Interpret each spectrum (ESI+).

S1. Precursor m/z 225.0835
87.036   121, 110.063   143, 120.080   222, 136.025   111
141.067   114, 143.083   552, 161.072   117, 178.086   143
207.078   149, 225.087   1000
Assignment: Not annotated. tR 0.5 min.

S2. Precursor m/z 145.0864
81.069   233 C6H9+, 85.027   54, 99.042   56, 102.021   67
109.065   121 C7H9O+, 124.049   58, 127.053   56, 127.076   1000 C7H11O2+
128.079   106, 145.087   79 C7H13O3+ precursor
Assignment: C7H13O3+; most likely C7H12O3 as [M+H]+. No structure assigned. This scan alone may not settle the call. tR 0.6 min.

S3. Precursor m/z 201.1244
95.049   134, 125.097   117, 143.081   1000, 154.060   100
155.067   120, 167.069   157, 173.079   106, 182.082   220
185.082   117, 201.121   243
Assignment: Best ion formula, uncertain: C9H17N2O3+. This scan alone may not settle the call. tR 0.8 min.

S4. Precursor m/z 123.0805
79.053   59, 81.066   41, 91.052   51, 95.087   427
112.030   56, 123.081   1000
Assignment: Ion formula C8H11O+; adduct and structure open. tR 1.9 min.

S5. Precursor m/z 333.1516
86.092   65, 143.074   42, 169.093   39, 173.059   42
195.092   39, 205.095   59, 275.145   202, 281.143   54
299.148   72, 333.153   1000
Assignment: Unassigned. tR 2.2 min.

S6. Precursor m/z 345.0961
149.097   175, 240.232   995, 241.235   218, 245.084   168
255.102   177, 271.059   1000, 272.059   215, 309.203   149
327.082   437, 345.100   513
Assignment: Ion formula C18H17O7+; adduct and structure open. This scan alone may not settle the call. tR 4.6 min.

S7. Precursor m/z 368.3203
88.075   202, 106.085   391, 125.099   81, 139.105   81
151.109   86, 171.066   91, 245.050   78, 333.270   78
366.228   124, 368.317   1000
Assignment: Small ions: 88.075 C4H10NO+. tR 5.3 min.

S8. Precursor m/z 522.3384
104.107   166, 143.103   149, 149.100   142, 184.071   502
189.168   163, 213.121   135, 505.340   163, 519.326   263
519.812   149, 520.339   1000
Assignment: Small ions: 104.107 C5H14NO+. tR 5.8 min.
